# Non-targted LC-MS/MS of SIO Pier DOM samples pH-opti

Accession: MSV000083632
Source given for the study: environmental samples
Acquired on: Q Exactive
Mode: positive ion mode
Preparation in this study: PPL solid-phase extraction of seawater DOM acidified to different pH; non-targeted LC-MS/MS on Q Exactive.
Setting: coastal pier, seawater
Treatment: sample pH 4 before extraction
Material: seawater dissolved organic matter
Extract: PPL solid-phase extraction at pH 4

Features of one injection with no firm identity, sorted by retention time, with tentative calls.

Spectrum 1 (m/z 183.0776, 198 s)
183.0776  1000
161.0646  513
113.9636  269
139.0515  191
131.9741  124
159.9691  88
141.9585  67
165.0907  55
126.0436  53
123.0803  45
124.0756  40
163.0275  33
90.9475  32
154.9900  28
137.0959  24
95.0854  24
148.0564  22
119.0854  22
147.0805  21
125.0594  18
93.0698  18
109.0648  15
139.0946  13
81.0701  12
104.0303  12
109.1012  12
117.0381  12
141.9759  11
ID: Ion formula probably C6H16O4P+. This spectrum alone may not be enough to confirm it.

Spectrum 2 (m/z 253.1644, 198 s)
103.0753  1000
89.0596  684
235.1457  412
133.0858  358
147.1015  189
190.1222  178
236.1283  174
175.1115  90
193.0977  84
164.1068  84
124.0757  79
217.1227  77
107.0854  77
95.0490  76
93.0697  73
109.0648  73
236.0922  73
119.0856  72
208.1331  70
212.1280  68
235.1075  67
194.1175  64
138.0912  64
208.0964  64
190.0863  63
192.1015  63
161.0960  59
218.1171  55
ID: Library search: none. No formula scored well. Fragments with one fitting formula: 164.1068 C10H14NO+, 147.1015 C7H15O3+, 138.0912 C8H12NO+, 133.0858 C6H13O3+, 124.0757 C7H10NO+, 103.0753 C5H11O2+, 89.0596 C4H9O2+. Often a marker: 133.0858 (polyethylene glycol unit), 89.0596 (polyethylene glycol unit); isomers are possible.

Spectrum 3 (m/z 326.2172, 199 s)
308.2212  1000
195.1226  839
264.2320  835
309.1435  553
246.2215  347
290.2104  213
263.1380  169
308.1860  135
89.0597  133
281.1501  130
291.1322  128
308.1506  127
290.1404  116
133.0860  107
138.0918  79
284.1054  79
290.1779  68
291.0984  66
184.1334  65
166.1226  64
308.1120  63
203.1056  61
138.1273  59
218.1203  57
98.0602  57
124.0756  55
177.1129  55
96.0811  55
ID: Ion formula probably C14H32NO7+. This scan alone may not settle the call.

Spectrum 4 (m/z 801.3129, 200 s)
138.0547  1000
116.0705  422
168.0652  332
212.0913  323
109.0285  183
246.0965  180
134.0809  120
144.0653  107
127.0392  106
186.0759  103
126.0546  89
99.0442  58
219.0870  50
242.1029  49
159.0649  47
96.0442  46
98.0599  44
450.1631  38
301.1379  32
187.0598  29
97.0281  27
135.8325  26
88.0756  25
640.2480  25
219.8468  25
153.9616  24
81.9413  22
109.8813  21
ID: Ion formula probably C32H53N2O21+. Estimated probability 0.65.
Fragment ions: 96.0442: C5H6NO+; 98.0599: C5H8NO+; 99.0442: C5H7O2+; 109.0285: C6H5O2+; 116.0705: C5H10NO2+; 126.0546: C6H8NO2+; 127.0392: C6H7O3+; 134.0809: C5H12NO3+; 138.0547: C7H8NO2+; 144.0653: C6H10NO3+; 159.0649: C7H11O4+; 168.0652: C8H10NO3+; 186.0759: C8H12NO4+; 212.0913: C10H14NO4+; 219.0870: C9H15O6+; 242.1029: C11H16NO5+; 246.0965: C10H16NO6+

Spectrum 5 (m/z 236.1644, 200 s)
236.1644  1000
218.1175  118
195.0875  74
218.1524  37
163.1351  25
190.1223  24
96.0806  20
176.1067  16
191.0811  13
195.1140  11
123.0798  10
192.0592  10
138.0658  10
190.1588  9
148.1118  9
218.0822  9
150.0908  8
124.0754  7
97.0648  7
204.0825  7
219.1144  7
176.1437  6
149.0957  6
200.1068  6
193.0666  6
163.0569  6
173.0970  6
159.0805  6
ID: Ion formula probably C14H22NO2+.

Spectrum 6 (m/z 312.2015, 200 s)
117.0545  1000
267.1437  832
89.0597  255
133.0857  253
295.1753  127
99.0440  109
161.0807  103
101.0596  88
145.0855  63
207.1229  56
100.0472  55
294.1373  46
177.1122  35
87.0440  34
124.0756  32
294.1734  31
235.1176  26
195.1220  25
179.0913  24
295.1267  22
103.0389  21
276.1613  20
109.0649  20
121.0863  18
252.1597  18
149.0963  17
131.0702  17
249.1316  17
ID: C13H30NO7+; most likely C13H26O7 as [M+NH4]+. No structure assigned. Estimated probability 0.89.
Possible structures for C13H26O7 [M+NH4]+ (probability): 0.08 CCOCCOCCOCCOCCOCC(=O)OC; 0.07 CCOC(=O)CCOCCOCCOCCOCCO; 0.85 something else
Fragment ions: 89.0597: C4H9O2+; 99.0440: C5H7O2+; 101.0596: C5H9O2+; 117.0545: C5H9O3+; 133.0857: C6H13O3+; 145.0855: C7H13O3+; 161.0807: C7H13O4+; 207.1229: C9H19O5+; 267.1437: C11H23O7+ loss of C2H7N; 295.1753: C13H27O7+ loss of NH3

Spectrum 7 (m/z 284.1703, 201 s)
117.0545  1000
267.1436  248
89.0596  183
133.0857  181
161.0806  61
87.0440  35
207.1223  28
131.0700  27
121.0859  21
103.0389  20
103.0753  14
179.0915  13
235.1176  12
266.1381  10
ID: Tentatively COC(=O)COCCOCCOCCOCCO (C11H22O7, [M+NH4]+). Likely class: Carboxylic acids and derivatives. Estimated probability 0.69.
Possible structures for C11H22O7 [M+NH4]+ (probability): 0.69 COC(=O)COCCOCCOCCOCCO; 0.31 something else
Fragment ions: 89.0596: C4H9O2+; 117.0545: C5H9O3+; 133.0857: C6H13O3+; 267.1436: C11H23O7+ loss of NH3

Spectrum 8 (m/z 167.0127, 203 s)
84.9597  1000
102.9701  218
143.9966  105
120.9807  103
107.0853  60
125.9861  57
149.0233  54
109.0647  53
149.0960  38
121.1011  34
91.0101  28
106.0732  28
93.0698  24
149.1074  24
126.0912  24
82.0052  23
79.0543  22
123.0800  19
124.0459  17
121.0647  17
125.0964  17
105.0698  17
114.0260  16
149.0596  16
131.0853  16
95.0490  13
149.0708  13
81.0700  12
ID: Likely inorganic or metal-containing ion. Estimated probability 0.80.

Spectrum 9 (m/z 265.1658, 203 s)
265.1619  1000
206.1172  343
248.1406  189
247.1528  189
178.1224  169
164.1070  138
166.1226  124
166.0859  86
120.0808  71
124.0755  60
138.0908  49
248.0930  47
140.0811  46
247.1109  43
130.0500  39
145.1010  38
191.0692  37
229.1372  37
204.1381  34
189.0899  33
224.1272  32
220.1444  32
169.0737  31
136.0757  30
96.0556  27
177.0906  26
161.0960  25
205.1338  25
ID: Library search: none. No formula scored well. Fragments with one fitting formula: 166.1226 C10H16NO+, 164.1070 C10H14NO+, 145.1010 C11H13+, 136.0757 C8H10NO+, 124.0755 C7H10NO+, 120.0808 C8H10N+, 96.0556 C4H6N3+. Often a marker: 120.0808 (phenylalanine immonium); isomers are possible.

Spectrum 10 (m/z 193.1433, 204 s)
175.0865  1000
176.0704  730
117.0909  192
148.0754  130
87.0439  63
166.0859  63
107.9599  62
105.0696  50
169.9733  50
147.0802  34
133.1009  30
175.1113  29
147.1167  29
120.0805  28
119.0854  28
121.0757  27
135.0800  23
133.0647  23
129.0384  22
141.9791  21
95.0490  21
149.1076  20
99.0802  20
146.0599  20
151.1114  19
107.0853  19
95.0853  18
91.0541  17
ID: Ion formula probably C9H21O4+. This scan alone may not settle the call. Much of the strong signal is not assigned to this ion.

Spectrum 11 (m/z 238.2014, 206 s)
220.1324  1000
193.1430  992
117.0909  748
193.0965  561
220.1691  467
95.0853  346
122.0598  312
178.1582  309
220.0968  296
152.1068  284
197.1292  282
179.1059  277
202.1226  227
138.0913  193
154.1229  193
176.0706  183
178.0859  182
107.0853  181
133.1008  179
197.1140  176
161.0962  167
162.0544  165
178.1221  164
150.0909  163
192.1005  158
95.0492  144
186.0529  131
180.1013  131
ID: Ion formula probably C11H28NO4+. This spectrum alone may not be enough to confirm it.

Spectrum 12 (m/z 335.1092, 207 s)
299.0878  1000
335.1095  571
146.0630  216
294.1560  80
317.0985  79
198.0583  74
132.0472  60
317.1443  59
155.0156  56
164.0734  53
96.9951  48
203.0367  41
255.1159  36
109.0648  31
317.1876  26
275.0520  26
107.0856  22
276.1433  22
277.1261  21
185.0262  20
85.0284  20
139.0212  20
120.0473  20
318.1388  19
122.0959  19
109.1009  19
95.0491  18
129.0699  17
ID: Ion formula probably C13H23N2O4S2+. Estimated probability 0.51.
Fragment ions: 96.9951: CH5O3S+; 132.0472: C5H10NOS+; 146.0630: C6H12NOS+; 155.0156: C7H7O2S+; 164.0734: C6H14NO2S+; 198.0583: C9H12NO2S+; 203.0367: C8H11O4S+; 299.0878: C13H19N2O2S2+ loss of 2 H2O; 317.0985: C13H21N2O3S2+ loss of H2O; 335.1095: precursor

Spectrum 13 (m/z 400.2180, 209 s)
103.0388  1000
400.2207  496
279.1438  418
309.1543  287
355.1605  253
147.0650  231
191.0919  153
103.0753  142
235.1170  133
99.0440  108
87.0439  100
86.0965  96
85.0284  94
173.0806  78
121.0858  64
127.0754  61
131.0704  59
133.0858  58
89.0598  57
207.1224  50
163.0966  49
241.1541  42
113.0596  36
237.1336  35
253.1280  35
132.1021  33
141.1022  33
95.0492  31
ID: C16H34NO10+; most likely C16H30O10 as [M+NH4]+. No structure assigned. Likely class: Carboxylic acids and derivatives. This scan alone may not settle the call. Estimated probability 0.86.
Possible structures for C16H30O10 [M+NH4]+ (probability): 0.11 COC(=O)CCOCCOCCOCCOCCOCCOCC(=O)O; 0.09 CCOC(=O)COCCOCCOCCOCCOCCOCC(=O)O (in silico); 0.80 something else
Fragment ions: 85.0284: C4H5O2+; 87.0439: C4H7O2+; 89.0598: C4H9O2+; 99.0440: C5H7O2+; 103.0388: C4H7O3+; 103.0753: C5H11O2+; 121.0858: C5H13O3+; 127.0754: C7H11O2+; 131.0704: C6H11O3+; 133.0858: C6H13O3+; 147.0650: C6H11O4+; 163.0966: C7H15O4+; 173.0806: C8H13O4+; 191.0919: C8H15O5+; 207.1224: C9H19O5+; 235.1170: C10H19O6+; 279.1438: C12H23O7+; 309.1543: C13H25O8+ loss of C3H9NO2; 355.1605: C14H27O10+ loss of C2H7N; 400.2207: precursor

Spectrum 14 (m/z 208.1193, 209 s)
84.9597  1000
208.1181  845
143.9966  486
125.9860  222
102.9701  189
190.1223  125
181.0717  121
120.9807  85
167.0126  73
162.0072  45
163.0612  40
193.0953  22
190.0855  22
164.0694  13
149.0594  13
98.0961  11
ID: Ion formula probably C9H14N5O+. This spectrum alone may not be enough to confirm it. Much of the strong signal is not assigned to this ion.

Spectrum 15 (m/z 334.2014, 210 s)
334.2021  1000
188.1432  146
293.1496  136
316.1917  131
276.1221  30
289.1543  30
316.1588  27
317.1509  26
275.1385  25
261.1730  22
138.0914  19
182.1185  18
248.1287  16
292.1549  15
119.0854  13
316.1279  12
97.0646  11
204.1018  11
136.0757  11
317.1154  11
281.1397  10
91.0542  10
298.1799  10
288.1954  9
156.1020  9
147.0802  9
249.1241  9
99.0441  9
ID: C19H28NO4+; most likely C19H27NO4 as [M+H]+. No structure assigned.

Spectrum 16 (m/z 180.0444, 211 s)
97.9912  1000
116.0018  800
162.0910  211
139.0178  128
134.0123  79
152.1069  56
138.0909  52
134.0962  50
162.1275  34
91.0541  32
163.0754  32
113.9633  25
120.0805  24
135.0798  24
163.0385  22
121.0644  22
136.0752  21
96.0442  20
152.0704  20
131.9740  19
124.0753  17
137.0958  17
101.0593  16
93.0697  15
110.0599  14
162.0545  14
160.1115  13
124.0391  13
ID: Probably not a sample metabolite as such: calcium adduct ion, CaC6H10N3O+. Estimated probability 0.90.

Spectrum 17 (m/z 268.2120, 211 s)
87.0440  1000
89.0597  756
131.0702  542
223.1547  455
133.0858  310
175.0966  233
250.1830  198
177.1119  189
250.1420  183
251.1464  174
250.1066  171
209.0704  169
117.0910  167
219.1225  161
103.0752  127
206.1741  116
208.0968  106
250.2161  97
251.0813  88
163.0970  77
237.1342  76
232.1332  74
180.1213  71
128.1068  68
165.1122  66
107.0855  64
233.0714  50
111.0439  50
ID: Ion formula probably C12H30NO5+. This spectrum alone may not be enough to confirm it. Estimated probability 0.81.
Fragment ions: 87.0440: C4H7O2+; 89.0597: C4H9O2+; 103.0752: C5H11O2+; 107.0855: C8H11+; 111.0439: C6H7O2+; 117.0910: C6H13O2+; 131.0702: C6H11O3+; 133.0858: C6H13O3+; 165.1122: C7H17O4+; 206.1741: C10H24NO3+ loss of C2H6O2; 223.1547: C10H23O5+ loss of C2H7N

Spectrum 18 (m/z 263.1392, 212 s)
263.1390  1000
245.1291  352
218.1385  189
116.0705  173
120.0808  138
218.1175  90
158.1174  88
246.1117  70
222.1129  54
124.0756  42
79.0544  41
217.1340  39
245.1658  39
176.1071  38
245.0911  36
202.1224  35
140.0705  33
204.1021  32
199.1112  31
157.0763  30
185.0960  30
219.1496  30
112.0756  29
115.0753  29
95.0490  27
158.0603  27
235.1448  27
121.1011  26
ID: C14H19N2O3+; most likely C14H18N2O3 as [M+H]+. No structure assigned. Estimated probability 0.72.
Fragment ions: 79.0544: C6H7+; 95.0490: C6H7O+; 112.0756: C6H10NO+; 115.0753: C6H11O2+; 116.0705: C5H10NO2+; 120.0808: C8H10N+; 121.1011: C9H13+; 124.0756: C7H10NO+; 140.0705: C7H10NO2+; 157.0763: C10H9N2+; 158.0603: C10H8NO+; 158.1174: C8H16NO2+; 176.1071: C11H14NO+ loss of C3H5NO2; 185.0960: C13H13O+ loss of CH6N2O2; 202.1224: C13H16NO+ loss of CH3NO2; 204.1021: C12H14NO2+ loss of C2H5NO; 217.1340: C13H17N2O+ loss of CH2O2; 218.1175: C13H16NO2+ loss of CH3NO; 219.1496: C13H19N2O+ loss of CO2; 222.1129: C12H16NO3+ loss of C2H3N; 235.1448: C13H19N2O2+ loss of CO; 245.1291: C14H17N2O2+ loss of H2O; 246.1117: C14H16NO3+ loss of NH3; 263.1390: precursor

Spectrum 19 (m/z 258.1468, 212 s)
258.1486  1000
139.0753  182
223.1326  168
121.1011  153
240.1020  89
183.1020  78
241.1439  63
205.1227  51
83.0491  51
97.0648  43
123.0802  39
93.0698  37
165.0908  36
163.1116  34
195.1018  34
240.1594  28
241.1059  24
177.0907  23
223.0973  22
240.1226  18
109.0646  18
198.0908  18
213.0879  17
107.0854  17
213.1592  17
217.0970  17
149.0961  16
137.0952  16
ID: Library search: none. No formula scored well. Fragments with one fitting formula: 163.1116 C11H15O+, 149.0961 C10H13O+, 139.0753 C8H11O2+, 123.0802 C8H11O+, 121.1011 C9H13+, 109.0646 C7H9O+, 107.0854 C8H11+, 97.0648 C6H9O+, 93.0698 C7H9+, 83.0491 C5H7O+.
